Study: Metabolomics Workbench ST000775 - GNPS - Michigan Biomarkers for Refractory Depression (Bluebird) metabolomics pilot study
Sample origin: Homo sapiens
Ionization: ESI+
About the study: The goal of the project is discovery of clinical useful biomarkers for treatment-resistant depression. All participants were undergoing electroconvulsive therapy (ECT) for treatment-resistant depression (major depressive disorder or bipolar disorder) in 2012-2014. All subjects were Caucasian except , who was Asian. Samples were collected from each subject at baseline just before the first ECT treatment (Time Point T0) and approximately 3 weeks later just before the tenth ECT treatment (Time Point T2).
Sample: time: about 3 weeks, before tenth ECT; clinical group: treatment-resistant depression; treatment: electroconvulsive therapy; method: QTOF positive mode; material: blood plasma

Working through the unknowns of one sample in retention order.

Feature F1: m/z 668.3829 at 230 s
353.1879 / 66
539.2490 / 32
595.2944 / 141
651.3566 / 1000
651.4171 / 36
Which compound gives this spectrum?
Neutral losses: NH3 to 651.3566. Formula candidates: C44H50N3O3+ (92% of fragment height). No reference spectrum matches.

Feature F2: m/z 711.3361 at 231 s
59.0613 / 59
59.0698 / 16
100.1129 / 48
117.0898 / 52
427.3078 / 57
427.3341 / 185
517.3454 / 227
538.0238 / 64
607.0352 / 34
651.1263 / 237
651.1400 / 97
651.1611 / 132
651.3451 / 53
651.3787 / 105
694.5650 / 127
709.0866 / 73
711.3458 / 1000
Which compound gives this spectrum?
By mass alone: 100.1129 C6H14N+, 59.0613 C2H7N2+. No formula scored well. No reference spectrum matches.

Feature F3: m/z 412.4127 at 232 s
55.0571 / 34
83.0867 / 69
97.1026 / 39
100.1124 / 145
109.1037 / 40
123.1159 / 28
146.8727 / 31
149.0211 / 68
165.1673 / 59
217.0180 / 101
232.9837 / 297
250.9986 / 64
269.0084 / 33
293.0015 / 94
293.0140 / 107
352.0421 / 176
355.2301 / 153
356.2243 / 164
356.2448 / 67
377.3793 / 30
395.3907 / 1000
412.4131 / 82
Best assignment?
By mass alone: 100.1124 C6H14N+, 83.0867 C6H11+. Formula candidates: C26H54NO2+ (28% of fragment height). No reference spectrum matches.

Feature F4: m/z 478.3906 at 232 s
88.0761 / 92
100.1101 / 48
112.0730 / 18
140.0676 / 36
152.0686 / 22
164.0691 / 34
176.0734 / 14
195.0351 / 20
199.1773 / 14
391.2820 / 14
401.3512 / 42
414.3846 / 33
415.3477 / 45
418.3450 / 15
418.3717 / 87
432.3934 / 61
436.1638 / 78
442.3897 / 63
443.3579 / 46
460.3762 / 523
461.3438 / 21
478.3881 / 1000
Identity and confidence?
Neutral losses: C2H4O2 to 418.3717. By mass alone: 88.0761 C4H10NO+. No formula scored well. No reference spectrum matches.

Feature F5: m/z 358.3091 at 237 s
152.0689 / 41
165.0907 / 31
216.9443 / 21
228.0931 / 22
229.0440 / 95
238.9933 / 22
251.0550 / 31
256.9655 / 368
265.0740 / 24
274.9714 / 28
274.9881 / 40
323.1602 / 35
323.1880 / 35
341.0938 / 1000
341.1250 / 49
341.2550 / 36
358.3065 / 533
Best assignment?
Best ion formula, uncertain: C22H41NNaO+. Another ion of the same compound would help confirm this. Some main peaks are unassigned, so the spectrum may be mixed.

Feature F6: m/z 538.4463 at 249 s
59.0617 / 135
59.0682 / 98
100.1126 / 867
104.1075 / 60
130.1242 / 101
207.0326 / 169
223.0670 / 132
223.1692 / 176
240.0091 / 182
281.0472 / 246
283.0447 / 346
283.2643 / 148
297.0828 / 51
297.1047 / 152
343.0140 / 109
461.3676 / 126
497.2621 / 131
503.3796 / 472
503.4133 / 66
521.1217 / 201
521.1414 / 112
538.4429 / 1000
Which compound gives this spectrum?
By mass alone: 104.1075 C5H14NO+, 100.1126 C6H14N+. No formula scored well. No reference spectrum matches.

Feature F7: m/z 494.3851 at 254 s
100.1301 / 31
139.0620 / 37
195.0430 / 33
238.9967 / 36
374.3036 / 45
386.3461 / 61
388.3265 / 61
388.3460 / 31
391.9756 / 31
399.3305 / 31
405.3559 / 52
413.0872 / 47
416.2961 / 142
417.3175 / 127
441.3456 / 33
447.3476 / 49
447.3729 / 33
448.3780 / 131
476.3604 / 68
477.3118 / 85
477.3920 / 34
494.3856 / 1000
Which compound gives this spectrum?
No formula scored well. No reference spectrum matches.

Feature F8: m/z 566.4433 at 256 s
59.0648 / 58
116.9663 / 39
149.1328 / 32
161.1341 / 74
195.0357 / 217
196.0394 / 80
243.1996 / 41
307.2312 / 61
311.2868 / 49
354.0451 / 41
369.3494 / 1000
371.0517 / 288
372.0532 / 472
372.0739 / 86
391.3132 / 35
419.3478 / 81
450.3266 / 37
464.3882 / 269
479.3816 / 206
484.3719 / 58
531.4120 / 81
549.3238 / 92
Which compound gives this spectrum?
Best ion formula, uncertain: C33H60NO6+. This scan alone may not settle the call.

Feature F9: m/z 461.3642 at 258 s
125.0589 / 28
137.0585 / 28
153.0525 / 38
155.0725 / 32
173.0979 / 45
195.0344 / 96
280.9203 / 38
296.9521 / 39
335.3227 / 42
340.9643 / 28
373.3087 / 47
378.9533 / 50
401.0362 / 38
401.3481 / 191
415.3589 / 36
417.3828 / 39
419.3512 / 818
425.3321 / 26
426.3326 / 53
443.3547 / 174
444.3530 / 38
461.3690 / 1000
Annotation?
Neutral losses: H2O to 443.3547. Formula candidates: C29H49O4+ (33% of fragment height). Under C29H49O4+: peaks explained: 443.3547 C29H47O3+, 419.3512 C27H47O3+, 415.3589 C28H47O2+, 373.3087 C25H41O2+. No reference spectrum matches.

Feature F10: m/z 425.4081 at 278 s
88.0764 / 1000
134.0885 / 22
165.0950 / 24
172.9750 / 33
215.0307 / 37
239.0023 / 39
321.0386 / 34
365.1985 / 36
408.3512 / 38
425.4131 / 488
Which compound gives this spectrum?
By mass alone: 88.0764 C4H10NO+. Formula candidates: C26H53N2O2+ (41% of fragment height). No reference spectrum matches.

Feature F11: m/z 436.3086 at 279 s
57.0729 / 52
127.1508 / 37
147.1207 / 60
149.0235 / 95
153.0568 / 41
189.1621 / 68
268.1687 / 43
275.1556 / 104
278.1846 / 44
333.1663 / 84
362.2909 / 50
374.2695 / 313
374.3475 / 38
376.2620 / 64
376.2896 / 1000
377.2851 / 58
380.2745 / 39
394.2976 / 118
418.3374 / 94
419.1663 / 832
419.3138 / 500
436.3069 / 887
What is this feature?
Neutral losses: C2H2O to 394.2976, C2H4O2 to 376.2896. No formula scored well. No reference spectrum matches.

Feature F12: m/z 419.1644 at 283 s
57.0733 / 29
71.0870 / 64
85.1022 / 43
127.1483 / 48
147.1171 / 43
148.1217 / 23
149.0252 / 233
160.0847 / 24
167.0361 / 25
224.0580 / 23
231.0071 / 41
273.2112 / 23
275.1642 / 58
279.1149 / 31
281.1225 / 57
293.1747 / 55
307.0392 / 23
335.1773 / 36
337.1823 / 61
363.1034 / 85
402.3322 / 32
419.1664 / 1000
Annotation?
Neutral losses: C4H8 to 363.1034. By mass alone: 147.1171 C11H15+, 127.1483 C9H19+, 85.1022 C6H13+. No formula scored well. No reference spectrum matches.

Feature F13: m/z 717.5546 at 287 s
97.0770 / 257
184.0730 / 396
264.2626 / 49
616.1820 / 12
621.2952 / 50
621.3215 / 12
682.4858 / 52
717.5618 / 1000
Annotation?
By mass alone: 97.0770 C5H9N2+. Formula candidates: C39H78N2O7P+ (56% of fragment height). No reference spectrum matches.

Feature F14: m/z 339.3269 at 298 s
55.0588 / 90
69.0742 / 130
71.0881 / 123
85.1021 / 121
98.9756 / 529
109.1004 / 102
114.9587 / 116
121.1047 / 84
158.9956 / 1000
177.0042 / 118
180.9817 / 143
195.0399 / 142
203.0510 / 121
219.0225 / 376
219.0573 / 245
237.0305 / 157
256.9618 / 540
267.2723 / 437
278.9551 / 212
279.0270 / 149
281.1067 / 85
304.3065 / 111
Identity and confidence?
By mass alone: 85.1021 C6H13+. No formula scored well. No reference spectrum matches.

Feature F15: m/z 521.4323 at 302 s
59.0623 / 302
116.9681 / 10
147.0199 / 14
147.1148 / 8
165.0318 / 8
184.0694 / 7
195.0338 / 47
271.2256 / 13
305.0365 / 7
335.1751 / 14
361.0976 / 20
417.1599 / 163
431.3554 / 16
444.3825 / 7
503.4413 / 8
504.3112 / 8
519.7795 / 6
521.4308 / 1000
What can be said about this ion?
Best ion formula, uncertain: C31H57N2O4+. Another ion of the same compound would help confirm this.

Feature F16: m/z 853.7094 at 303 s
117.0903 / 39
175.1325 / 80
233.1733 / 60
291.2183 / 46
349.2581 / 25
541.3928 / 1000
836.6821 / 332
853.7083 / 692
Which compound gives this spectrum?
Best ion formula, uncertain: C58H93O4+. Another ion of the same compound would help confirm this.

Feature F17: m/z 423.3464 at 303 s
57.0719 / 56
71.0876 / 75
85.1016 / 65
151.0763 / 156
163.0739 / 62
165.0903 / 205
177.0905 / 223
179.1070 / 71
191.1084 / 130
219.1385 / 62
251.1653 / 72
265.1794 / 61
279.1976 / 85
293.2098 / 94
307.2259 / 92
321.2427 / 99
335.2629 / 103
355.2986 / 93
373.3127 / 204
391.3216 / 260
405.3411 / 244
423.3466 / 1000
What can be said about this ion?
Best ion formula, uncertain: C26H47O4+.
Peak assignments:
- m/z 85.1016 C6H13+
- m/z 151.0763 C9H11O2+
- m/z 177.0905 C11H13O2+
- m/z 179.1070 C11H15O2+
- m/z 191.1084 C12H15O2+
- m/z 219.1385 C14H19O2+
- m/z 251.1653 C15H23O3+
- m/z 265.1794 C16H25O3+
- m/z 279.1976 C17H27O3+
- m/z 307.2259 C19H31O3+
- m/z 321.2427 C20H33O3+
- m/z 355.2986 C25H39O+ (CH8O3 lost)
- m/z 373.3127 C25H41O2+ (CH6O2 lost)
- m/z 391.3216 C25H43O3+ (CH4O lost)
- m/z 423.3466 C26H47O4+ (precursor)

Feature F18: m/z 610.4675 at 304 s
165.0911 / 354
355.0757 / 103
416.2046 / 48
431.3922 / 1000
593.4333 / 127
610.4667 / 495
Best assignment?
Tentatively Cc1c(C)c2c(c(C)c1OC1OC(CO)C(O)C(O)C1O)CCC(C)(CCCC(C)CCCC(C)CCCC(C)C)O2 or a related isomer (C35H60O7, [M+NH4]+). Class: Prenol lipids.
Candidates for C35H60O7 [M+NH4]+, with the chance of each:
- Cc1c(C)c2c(c(C)c1OC1OC(CO)C(O)C(O)C1O)CCC(C)(CCCC(C)CCCC(C)CCCC(C)C)O2 0.68
- Cc1c(C)c2c(c(C)c1OC1OC(C(O)CO)C(O)C1O)CCC(C)(CCCC(C)CCCC(C)CCCC(C)C)O2 0.05
- not listed 0.27
Peak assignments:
- m/z 165.0911 C10H13O2+
- m/z 431.3922 C29H51O2+
- m/z 610.4667 C35H64NO7+ (precursor)

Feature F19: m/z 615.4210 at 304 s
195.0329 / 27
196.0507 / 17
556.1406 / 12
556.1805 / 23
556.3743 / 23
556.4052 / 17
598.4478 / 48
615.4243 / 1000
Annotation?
Ion formula C35H60NaO7+; adduct and structure open. Another ion of the same compound would help confirm this.

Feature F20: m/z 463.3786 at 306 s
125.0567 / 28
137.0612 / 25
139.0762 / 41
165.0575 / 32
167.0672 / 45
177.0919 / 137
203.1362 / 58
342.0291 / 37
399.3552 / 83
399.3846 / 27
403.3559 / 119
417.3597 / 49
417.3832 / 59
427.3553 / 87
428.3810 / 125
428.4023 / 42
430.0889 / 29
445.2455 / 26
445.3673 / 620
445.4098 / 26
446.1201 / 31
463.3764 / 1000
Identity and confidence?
C29H51O4+; most likely C29H50O4 as [M+H]+. No structure assigned. This scan alone may not settle the call.
Candidates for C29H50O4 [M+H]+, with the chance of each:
- CC1=C(C)C(=O)C2(CCC(C)(O)CCCC(C)CCCC(C)CCCC(C)C)OC2(C)C1=O 0.11
- Alpha-Tocospiro A, CC(=O)C1(O)C(C)=C(C)C(=O)C12CCC(C)(CCCC(C)CCCC(C)CCCC(C)C)O2 0.10
- CC1=C(CCC(C)(O)CCCC(C)CCCC(C)CCCC(C)C)C(=O)C2(C)OC2(C)C1=O 0.10
- CC(=O)C12OC(C)(CCCC(C)CCCC(C)CCCC(C)C)CCC1(O)C(=O)C(C)=C2C 0.05
- CC1=C2CCC(C)(CCCC(C)CCCC(C)CCCC(C)C)OC23OC3(C)C(C)(O)C1=O 0.03
- not listed 0.61
Peak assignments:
- m/z 139.0762 C8H11O2+
- m/z 177.0919 C11H13O2+
- m/z 403.3559 C27H47O2+ (C2H4O2 lost)
- m/z 445.3673 C29H49O3+ (H2O lost)
- m/z 463.3764 C29H51O4+ (precursor)

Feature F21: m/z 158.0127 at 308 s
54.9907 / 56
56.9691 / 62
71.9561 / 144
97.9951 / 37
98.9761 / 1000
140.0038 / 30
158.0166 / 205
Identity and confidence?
Reads as inorganic or metal-containing ion.

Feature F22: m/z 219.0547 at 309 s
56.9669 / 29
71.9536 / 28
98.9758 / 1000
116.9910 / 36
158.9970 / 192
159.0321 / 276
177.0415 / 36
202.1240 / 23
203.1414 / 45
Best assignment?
Reads as metal adduct ion.
